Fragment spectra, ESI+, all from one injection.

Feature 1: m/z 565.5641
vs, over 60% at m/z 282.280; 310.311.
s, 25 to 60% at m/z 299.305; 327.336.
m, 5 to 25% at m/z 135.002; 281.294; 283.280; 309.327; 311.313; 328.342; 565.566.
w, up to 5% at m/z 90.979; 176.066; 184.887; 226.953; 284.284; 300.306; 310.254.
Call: [M+H]+ of C36H72N2O2; a weak lead is N-[2-(hexadecanoylamino)ethyl]octadecanamide, CCCCCCCCCCCCCCCCCC(=O)NCCNC(=O)CCCCCCCCCCCCCCC or something close to it. Likely class: Fatty Acyls. Estimated probability 0.58. Observed at 785 s.
Chance of each structure for C36H72N2O2 [M+H]+: N-[2-(hexadecanoylamino)ethyl]octadecanamide, CCCCCCCCCCCCCCCCCC(=O)NCCNC(=O)CCCCCCCCCCCCCCC (0.58); not listed (0.42)
Assigned peaks: 281.294 = C18H37N2+; 282.280 = C18H36NO+; 299.305 = C18H39N2O+; 309.327 = C20H41N2+; 310.311 = C20H40NO+; 327.336 = C20H43N2O+; 565.566 = C36H73N2O2+ (precursor)

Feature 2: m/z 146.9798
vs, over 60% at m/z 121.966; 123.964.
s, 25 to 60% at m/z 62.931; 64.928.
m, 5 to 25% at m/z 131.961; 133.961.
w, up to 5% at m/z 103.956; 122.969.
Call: Likely inorganic or metal-containing ion. Estimated probability 0.80. Observed at 789 s.

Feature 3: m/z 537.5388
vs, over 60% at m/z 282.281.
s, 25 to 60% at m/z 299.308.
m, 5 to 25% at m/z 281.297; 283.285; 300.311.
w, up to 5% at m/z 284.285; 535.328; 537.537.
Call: Ion formula C34H69N2O2+; adduct and structure open. Observed at 719 s.

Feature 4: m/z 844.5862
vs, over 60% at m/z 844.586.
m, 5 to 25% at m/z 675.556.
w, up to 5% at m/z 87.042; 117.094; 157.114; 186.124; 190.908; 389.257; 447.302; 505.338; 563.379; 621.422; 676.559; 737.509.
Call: Best ion formula, uncertain: C47H84NNaO8P+. A better scan would help confirm this. Observed at 632 s.

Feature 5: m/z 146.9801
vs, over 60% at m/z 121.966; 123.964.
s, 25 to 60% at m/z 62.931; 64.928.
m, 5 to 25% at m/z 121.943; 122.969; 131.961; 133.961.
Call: Likely inorganic or metal-containing ion. Estimated probability 0.80. Observed at 763 s.

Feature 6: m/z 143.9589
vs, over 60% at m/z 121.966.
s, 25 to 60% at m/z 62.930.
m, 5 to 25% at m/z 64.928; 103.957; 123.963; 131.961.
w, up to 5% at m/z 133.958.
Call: Likely inorganic or metal-containing ion. Estimated probability 0.80. Observed at 785 s.

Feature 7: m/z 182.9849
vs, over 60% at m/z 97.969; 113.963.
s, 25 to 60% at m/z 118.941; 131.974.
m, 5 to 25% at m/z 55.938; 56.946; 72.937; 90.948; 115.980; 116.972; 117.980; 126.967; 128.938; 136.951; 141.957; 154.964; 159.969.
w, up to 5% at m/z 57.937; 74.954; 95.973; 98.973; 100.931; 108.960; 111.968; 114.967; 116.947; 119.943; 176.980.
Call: Likely inorganic or metal-containing ion. Estimated probability 0.80. Observed at 802 s.

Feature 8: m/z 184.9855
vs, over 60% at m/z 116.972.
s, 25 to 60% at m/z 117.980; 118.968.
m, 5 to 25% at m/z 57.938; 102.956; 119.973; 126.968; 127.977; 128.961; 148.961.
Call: Likely inorganic or metal-containing ion. Estimated probability 0.80. Observed at 681 s.

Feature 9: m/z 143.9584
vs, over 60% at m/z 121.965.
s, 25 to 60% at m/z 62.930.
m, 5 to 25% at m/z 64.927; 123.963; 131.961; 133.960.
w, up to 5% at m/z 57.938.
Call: Likely inorganic or metal-containing ion. Estimated probability 0.80. Observed at 756 s.

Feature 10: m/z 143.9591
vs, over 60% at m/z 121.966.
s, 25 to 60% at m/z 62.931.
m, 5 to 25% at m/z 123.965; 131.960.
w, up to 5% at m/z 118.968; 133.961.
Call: Likely inorganic or metal-containing ion. Estimated probability 0.80. Observed at 699 s.

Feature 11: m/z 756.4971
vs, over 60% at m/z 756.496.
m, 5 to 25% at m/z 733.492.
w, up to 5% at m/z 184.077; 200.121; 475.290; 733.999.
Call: Best ion formula, uncertain: C44H71NO7P+. A better scan would help confirm this. Observed at 618 s.

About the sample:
Source given for the study: food fermentation metagenome
MS platform: maXis
Preparation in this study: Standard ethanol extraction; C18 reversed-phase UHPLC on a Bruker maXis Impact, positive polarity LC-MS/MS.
Study design: Untargeted metabolomics of a wide range of commercial cheeses from the Global FoodOmics project, extracted with ethanol. The design compares cheese types and styles, with blanks and standards as controls.
This injection: food category: Cheese_buffalo_curd; extract: ethanol; material: sarro di bufala cheese; method: C18 RP-UHPLC, positive, maXis Impact
Project: GFOP - Food - Plate7 cheese
Accession: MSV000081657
